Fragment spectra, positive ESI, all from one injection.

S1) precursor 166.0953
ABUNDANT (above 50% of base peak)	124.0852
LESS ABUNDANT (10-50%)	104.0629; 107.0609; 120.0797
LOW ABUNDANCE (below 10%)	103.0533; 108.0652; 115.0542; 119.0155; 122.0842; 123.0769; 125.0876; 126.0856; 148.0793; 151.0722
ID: Best ion formula, uncertain: C8H12N3O+. This scan alone may not settle the call. Much of the strong signal is not assigned to this ion. tR 9.7 min.

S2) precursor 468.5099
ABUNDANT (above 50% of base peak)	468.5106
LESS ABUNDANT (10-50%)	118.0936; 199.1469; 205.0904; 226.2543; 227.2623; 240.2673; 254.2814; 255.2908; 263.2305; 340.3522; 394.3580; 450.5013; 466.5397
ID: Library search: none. Formula: undetermined. Mass differences fit H2O to 450.5013. tR 9.7 min.

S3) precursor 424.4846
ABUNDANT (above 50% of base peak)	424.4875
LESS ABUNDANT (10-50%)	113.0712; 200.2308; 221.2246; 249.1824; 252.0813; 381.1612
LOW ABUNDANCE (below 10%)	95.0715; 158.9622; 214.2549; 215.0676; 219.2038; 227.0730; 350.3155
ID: Best ion formula, uncertain: C29H62N+. This scan alone may not settle the call. tR 9.8 min.

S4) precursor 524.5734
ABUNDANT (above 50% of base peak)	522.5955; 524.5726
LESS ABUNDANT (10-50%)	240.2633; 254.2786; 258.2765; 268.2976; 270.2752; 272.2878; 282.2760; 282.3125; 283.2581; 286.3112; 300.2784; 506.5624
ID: Best ion formula, uncertain: C35H74NO+. Much of the strong signal is not assigned to this ion. tR 9.8 min.

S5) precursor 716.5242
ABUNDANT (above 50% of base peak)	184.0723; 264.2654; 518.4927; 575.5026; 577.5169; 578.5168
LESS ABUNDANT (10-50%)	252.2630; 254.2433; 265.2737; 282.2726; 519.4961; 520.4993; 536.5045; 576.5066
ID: Best ion formula, uncertain: C39H75NO8P+. This scan alone may not settle the call. tR 9.9 min.
Assigned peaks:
- 184.0723 = C5H15NO4P+
- 518.4927 = C34H64NO2+
- 536.5045 = C34H66NO3+
- 575.5026 = C37H67O4+
- 577.5169 = C37H69O4+

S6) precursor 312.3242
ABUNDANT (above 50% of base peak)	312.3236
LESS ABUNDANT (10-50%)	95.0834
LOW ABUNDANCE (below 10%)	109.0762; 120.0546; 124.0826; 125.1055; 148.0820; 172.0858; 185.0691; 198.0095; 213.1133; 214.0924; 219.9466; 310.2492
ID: Best ion formula, uncertain: C20H42NO+. This scan alone may not settle the call. tR 10.0 min.

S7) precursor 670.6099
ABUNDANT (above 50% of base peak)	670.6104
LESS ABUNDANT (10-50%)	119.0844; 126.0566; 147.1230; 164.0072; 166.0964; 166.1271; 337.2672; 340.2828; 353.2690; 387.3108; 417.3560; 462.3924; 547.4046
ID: Best ion formula, uncertain: C42H81NNaO3+. Another ion of the same compound would help confirm this. tR 10.0 min.

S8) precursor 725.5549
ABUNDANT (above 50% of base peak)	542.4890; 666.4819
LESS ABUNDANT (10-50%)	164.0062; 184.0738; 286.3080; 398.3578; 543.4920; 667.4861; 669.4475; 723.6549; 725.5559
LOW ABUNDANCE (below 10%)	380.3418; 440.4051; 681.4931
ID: A weak lead: SM 36:4;O2, C41H77N2O6P, [M+H]+. tR 10.0 min.
Assigned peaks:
- 286.3080 = C18H40NO+
- 440.4051 = C27H54NO3+
- 542.4890 = C36H64NO2+
- 666.4819 = C38H69NO6P+
- 681.4931 = C38H70N2O6P+
- 725.5559 = C41H78N2O6P+ (precursor)

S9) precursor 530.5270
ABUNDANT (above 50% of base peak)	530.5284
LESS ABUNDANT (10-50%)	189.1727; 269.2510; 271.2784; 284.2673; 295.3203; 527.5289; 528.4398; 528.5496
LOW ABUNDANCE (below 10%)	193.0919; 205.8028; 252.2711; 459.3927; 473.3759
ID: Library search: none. Formula: undetermined. tR 10.1 min.

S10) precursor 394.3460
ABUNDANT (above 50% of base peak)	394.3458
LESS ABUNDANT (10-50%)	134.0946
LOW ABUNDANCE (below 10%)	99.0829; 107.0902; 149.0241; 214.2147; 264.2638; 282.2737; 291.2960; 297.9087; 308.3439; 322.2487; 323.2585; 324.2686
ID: Best ion formula, uncertain: C28H44N+. This scan alone may not settle the call. tR 10.1 min.

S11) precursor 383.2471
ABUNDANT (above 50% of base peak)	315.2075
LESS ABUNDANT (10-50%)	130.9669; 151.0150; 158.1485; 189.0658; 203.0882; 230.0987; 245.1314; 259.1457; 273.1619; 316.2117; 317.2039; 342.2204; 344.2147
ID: Best ion formula, uncertain: C27H31N2+. This scan alone may not settle the call. tR 10.1 min.
Assigned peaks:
- 245.1314 = C19H17+
- 259.1457 = C20H19+
- 273.1619 = C21H21+
- 315.2075 = C24H27+
- 342.2204 = C25H28N+

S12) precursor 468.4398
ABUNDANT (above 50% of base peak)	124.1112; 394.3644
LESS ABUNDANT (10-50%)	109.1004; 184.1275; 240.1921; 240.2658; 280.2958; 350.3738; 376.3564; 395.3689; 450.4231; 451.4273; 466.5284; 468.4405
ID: Best ion formula, uncertain: C29H58NO3+. tR 10.1 min.

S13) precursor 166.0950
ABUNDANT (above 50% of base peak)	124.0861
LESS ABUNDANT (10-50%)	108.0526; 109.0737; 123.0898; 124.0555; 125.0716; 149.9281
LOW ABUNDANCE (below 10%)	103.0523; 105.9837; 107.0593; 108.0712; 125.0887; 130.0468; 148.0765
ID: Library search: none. Formula: undetermined. Mass differences fit C2H2O to 124.0861, HNCO to 123.0898. tR 10.2 min.

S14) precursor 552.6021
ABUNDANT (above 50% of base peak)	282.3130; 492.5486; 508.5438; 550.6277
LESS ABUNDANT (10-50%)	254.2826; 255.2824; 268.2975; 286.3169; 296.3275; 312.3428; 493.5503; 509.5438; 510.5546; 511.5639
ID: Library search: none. Formula candidates: C37H78NO+ (score 0.26, explains 37%). Mass differences fit C3H6 to 510.5546. tR 10.2 min.

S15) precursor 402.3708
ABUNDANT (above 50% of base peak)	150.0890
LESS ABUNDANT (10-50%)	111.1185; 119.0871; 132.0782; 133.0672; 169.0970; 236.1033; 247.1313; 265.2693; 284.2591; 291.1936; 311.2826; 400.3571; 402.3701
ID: Best ion formula, uncertain: C27H48NO+. This scan alone may not settle the call. Much of the strong signal is not assigned to this ion. tR 10.2 min.

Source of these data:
Organism: Homo sapiens
Acquired on: maXis
Study design: Sputum from cystic fibrosis patients was cultured at different pH values (5 to 8.5) to see how pH changes the sputum metabolome. Each patient sample is compared across the pH series, with uncultured sputum and a control series (Con) also included.
This injection: treatment: culture in medium at set pH; clinical group: cystic fibrosis; material: cystic fibrosis sputum; dose: pH 7.5
Dataset: WinCF pH Experiment Dec 2015
